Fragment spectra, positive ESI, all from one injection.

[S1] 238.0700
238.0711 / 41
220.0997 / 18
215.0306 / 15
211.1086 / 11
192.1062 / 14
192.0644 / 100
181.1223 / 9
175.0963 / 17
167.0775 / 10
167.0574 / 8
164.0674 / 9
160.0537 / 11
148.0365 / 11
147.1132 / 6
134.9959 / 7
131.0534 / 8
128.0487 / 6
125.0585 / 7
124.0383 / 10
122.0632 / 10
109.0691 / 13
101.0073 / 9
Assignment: Ion formula probably C11H12NO5+. This scan alone may not settle the call. RT = 0.7 min.
Peak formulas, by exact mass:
- 124.0383 C6H6NO2+
- 125.0585 C7H9O2+
- 128.0487 C9H6N+
- 192.0644 C10H10NO3+ loss of CH2O2
- 238.0711 C11H12NO5+ (precursor)

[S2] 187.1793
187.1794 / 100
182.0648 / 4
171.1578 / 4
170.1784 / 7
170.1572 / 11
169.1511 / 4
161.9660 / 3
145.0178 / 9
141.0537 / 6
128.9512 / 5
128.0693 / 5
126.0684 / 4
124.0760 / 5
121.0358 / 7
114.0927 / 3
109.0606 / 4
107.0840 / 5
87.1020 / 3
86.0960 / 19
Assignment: Ion formula probably C10H23N2O+. This scan alone may not settle the call. RT = 1.0 min

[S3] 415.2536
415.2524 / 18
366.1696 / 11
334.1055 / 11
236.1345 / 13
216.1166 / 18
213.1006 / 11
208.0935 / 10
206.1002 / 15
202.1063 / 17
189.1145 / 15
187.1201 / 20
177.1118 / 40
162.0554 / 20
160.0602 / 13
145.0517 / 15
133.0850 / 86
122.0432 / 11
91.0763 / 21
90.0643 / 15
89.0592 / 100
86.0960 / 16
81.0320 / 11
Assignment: By mass alone: 91.0763 C4H11O2+, 89.0592 C4H9O2+, 86.0960 C5H12N+. Possible markers: 89.0592 (polyethylene glycol unit), 86.0960 (leucine or isoleucine immonium). RT = 2.4 min

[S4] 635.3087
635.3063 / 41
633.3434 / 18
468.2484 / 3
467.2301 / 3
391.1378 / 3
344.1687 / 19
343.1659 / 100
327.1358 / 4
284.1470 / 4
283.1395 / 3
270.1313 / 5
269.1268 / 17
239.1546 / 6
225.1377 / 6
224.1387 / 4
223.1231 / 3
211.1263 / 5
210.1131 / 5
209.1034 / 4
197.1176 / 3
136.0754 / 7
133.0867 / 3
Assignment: Ion formula probably C34H43N4O8+. The call may need more than this one scan. RT = 2.7 min.
Peak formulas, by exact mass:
- 136.0754 C8H10NO+
- 210.1131 C11H16NO3+
- 224.1387 C11H18N3O2+
- 225.1377 C15H17N2+
- 239.1546 C16H19N2+
- 269.1268 C16H17N2O2+
- 343.1659 C19H23N2O4+
- 635.3063 C34H43N4O8+ (precursor)

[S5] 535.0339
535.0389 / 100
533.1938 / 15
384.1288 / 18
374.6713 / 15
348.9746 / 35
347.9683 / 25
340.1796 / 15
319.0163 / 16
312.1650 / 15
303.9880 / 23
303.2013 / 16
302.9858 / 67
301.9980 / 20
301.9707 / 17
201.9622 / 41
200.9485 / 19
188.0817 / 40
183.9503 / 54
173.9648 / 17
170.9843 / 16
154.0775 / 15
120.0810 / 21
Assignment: By mass alone: 120.0810 C8H10N+. Possible markers: 120.0810 (phenylalanine immonium). RT = 3.0 min

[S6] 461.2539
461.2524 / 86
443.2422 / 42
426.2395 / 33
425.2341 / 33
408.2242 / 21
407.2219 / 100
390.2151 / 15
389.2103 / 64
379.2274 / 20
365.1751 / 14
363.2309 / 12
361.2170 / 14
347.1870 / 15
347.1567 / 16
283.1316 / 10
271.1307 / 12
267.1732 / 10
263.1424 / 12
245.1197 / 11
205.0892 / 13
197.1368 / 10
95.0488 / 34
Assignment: C26H37O7+; most likely C26H36O7 as [M+H]+. No structure assigned. RT = 3.2 min.
Peak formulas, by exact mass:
- 95.0488 C6H7O+
- 267.1732 C19H23O+
- 271.1307 C17H19O3+
- 283.1316 C18H19O3+
- 347.1870 C20H27O5+
- 361.2170 C25H29O2+
- 363.2309 C25H31O2+ loss of CH6O5
- 365.1751 C23H25O4+ loss of C3H12O3
- 379.2274 C25H31O3+ loss of CH6O4
- 389.2103 C26H29O3+ loss of H8O4
- 407.2219 C26H31O4+ loss of 3 H2O
- 425.2341 C26H33O5+ loss of 2 H2O
- 426.2395 C26H34O5+•
- 443.2422 C26H35O6+ loss of H2O
- 461.2524 C26H37O7+ (precursor)

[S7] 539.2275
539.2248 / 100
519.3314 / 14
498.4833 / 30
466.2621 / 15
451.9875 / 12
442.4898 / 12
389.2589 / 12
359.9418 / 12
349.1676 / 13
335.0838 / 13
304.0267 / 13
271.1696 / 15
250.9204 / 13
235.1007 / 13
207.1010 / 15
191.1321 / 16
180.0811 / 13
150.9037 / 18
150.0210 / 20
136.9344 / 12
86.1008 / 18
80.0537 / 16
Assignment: Ion formula C28H36NaO9+; adduct and structure open. Another ion of the same compound would help confirm this. Some main peaks are unassigned, so the spectrum may be mixed. RT = 3.2 min

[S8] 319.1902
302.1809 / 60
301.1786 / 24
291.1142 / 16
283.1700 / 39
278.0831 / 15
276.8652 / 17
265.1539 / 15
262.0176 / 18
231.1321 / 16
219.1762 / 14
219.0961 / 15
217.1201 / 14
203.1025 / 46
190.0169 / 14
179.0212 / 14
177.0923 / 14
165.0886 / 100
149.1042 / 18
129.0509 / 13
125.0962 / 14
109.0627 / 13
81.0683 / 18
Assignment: Ion formula probably C19H27O4+. Some main peaks are unassigned, so the spectrum may be mixed. RT = 3.5 min

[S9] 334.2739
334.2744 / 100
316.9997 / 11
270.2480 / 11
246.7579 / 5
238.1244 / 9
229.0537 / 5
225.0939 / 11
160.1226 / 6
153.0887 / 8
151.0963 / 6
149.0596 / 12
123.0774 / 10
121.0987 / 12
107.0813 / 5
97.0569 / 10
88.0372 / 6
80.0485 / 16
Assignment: Ion formula probably C21H36NO2+. RT = 3.5 min

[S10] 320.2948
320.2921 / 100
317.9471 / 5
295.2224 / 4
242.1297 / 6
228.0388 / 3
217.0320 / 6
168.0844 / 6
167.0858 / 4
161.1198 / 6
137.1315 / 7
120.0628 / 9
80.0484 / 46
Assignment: Ion formula probably C21H38NO+. RT = 3.6 min.
Peak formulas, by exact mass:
- 80.0484 C5H6N+
- 137.1315 C10H17+
- 161.1198 C11H15N+•
- 320.2921 C21H38NO+ (precursor)

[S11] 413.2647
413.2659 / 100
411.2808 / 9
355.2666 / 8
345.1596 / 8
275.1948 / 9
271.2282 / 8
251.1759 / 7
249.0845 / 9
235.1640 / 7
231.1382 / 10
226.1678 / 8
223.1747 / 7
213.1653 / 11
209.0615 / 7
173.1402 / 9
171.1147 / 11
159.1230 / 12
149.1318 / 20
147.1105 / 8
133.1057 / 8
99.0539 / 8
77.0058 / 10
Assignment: Ion formula C24H38NaO4+; adduct and structure open. Another ion of the same compound would help confirm this. RT = 3.7 min

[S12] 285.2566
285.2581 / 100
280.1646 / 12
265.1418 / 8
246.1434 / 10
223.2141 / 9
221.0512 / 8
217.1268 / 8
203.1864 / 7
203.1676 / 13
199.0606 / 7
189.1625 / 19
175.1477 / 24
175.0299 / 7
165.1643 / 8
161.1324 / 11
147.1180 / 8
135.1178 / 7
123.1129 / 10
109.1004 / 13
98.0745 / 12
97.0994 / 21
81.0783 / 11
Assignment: Ion formula probably C21H33+. This scan alone may not settle the call. RT = 4.3 min

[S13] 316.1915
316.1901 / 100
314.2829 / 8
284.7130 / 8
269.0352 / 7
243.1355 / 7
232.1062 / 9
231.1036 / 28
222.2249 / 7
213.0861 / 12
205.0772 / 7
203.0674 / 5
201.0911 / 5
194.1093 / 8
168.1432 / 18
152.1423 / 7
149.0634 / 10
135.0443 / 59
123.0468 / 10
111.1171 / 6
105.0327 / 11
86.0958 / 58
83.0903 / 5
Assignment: [M+H]+ of C19H25NO3; a weak lead is piperettine, O=C(CCCCC=Cc1ccc2c(c1)OCO2)N1CCCCC1 or something close to it. RT = 4.4 min.
Peak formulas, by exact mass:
- 86.0958 C5H12N+
- 105.0327 C7H5O+
- 111.1171 C8H15+
- 135.0443 C8H7O2+
- 152.1423 C10H18N+
- 194.1093 C15H14+•
- 201.0911 C13H13O2+
- 316.1901 C19H26NO3+ (precursor)
Possible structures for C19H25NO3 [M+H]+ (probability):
- 0.36 piperettine, O=C(CCCCC=Cc1ccc2c(c1)OCO2)N1CCCCC1
- 0.64 not listed
